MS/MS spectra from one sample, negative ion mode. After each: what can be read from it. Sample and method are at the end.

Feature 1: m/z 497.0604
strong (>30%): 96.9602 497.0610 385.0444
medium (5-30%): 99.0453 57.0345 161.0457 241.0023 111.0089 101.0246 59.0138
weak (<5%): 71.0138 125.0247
By mass alone: 161.0457 C6H9O5-, 111.0089 C5H3O3-, 101.0246 C4H5O3-, 99.0453 C5H7O2-, 59.0138 C2H3O2-, 57.0345 C3H5O-. Energy setting: 27.5.

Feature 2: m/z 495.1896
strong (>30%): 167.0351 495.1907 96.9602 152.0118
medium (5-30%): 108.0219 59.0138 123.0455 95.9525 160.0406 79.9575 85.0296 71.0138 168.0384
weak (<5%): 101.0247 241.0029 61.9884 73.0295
By mass alone: 123.0455 C7H7O2-, 85.0296 C4H5O2-, 71.0138 C3H3O2-, 59.0138 C2H3O2-. Energy setting: 27.5.

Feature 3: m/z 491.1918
strong (>30%): 359.1500 [C20H23O6- loss of C5H8O4] 491.1934 [C25H31O10- precursor] 59.0138 [C2H3O2-] 344.1262 [C19H20O6-•]
medium (5-30%): 71.0138 [C3H3O2-] 89.0245 [C3H5O3-] 341.1394 [C20H21O5- loss of C5H10O5] 109.0296 [C6H5O2-] 85.0296 [C4H5O2-] 313.1081 [C18H17O5- loss of C7H14O5] 96.9602 360.1537 241.0506 [C14H9O4-] 326.1158 295.0975 [C18H15O4- loss of C7H16O6] 311.0926 [C18H15O5- loss of C7H16O5] 173.0608 [C11H9O2-] 225.1495 [C13H21O3-] 159.0454 [C10H7O2-] 255.0660 [C15H11O4-] 299.0921 [C17H15O5- loss of C8H16O5]
weak (<5%): 73.0295 [C3H5O2-] 187.0767 [C12H11O2-] 281.0821 [C17H13O4-] 329.1031 [C18H17O6- loss of C7H14O4] 101.0246 [C4H5O3-] 172.0532 113.0245 189.0553 345.1310 123.0455 296.1039 329.1612
Tentatively Schizandriside, COc1cc(C2c3cc(O)c(OC)cc3CC(CO)C2COC2OCC(O)C(O)C2O)ccc1O or a related isomer (C25H32O10, [M-H]-). Likely class: Lignan glycosides. (p = 0.52). Energy setting: 27.5.
Candidates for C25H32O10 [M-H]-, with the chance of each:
- Schizandriside, COc1cc(C2c3cc(O)c(OC)cc3CC(CO)C2COC2OCC(O)C(O)C2O)ccc1O, p=20%
- Isolariciresinol 9'-O-arabinofuranoside, COc1cc(C2c3cc(O)c(OC)cc3CC(CO)C2COC2OC(CO)C(O)C2O)ccc1O, p=6%
- something else, p=74%

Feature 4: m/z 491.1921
strong (>30%): 491.1921 [C25H31O10- precursor] 359.1499 [C20H23O6- loss of C5H8O4] 59.0133 [C2H3O2-]
medium (5-30%): 344.1265 [C19H20O6-•] 71.0139 [C3H3O2-] 89.0245 [C3H5O3-] 341.1395 [C20H21O5- loss of C5H10O5] 109.0297 [C6H5O2-] 360.1535 313.1080 [C18H17O5- loss of C7H14O5] 85.0295 [C4H5O2-] 326.1160 295.0977 [C18H15O4- loss of C7H16O6] 241.0504 [C14H9O4-] 311.0927 [C18H15O5- loss of C7H16O5] 173.0607 [C11H9O2-]
weak (<5%): 281.0817 [C17H13O4-] 255.0664 [C15H11O4-] 159.0451 [C10H7O2-] 187.0765 [C12H11O2-] 299.0916 172.0532 329.1033 [C18H17O6- loss of C7H14O4] 345.1313 96.9601 189.0556 [C11H9O3-] 296.1041 113.0246 101.0244 267.0680 253.0511 283.0962 73.0295 447.2238
Tentatively Schizandriside, COc1cc(C2c3cc(O)c(OC)cc3CC(CO)C2COC2OCC(O)C(O)C2O)ccc1O or a related isomer (C25H32O10, [M-H]-). Likely class: Lignan glycosides. (p = 0.52). Energy setting: 27.5.
Candidates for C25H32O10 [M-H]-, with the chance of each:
- Schizandriside, COc1cc(C2c3cc(O)c(OC)cc3CC(CO)C2COC2OCC(O)C(O)C2O)ccc1O, p=20%
- Isolariciresinol 9'-O-arabinofuranoside, COc1cc(C2c3cc(O)c(OC)cc3CC(CO)C2COC2OC(CO)C(O)C2O)ccc1O, p=6%
- something else, p=74%

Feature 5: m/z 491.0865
strong (>30%): 96.9602 [HO4S-] 405.0862 [C16H21O10S- loss of C3H2O3]
medium (5-30%): 241.0023 [C6H9O8S-] 447.0965 [C18H23O11S- loss of CO2] 491.0866 [C19H23O13S- precursor] 148.0532 59.0138 [C2H3O2-]
weak (<5%): 103.0038 [C3H3O4-] 283.0128 [C8H11O9S-] 152.9863 [C3H5O5S-] 163.0768 [C10H11O2-] 448.0994 79.9574 406.0891
Tentative composition C19H23O13S-. (p = 0.51). Energy setting: 27.5.

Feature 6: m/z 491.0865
strong (>30%): 96.9602 [HO4S-] 405.0859 [C16H21O10S- loss of C3H2O3]
medium (5-30%): 241.0023 [C6H9O8S-] 447.0965 [C18H23O11S- loss of CO2] 491.0886 [C19H23O13S- precursor] 148.0532 59.0138 [C2H3O2-] 283.0129 [C8H11O9S-]
weak (<5%): 103.0038 [C3H3O4-] 163.0766 [C10H11O2-] 79.9575 152.9865 [C3H5O5S-] 448.0999 406.0897
Tentative composition C19H23O13S-. (p = 0.51). Energy setting: 27.5.

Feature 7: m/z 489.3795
strong (>30%): 59.0138 [C2H3O2-]
Tentative composition C27H53O7-. (p = 0.78). Energy setting: 27.5.

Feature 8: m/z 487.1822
strong (>30%): 207.1390 [C13H19O2-] 59.0138 [C2H3O2-] 311.1498 [C16H23O6- loss of C6H8O6] 149.0457 [C5H9O5-]
medium (5-30%): 443.1928 [C21H31O10- loss of CO2] 251.1288 [C14H19O4-] 96.9602 89.0245 [C3H5O3-] 85.0296 [C4H5O2-] 208.1426 71.0138 [C3H3O2-] 69.0346 [C4H5O-] 269.1385
weak (<5%): 312.1535 185.0092 [C7H5O6-] 131.0354 73.0294 61.9883 99.0454
Tentative composition C22H31O12-. (p = 0.86). Energy setting: 27.5.

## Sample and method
Source given for the study: Pithecellobium dulce
Acquired on: Q Exactive
Project: Reference metabolome of Pithecellobium dulce, several tissues, redundant spectra removed
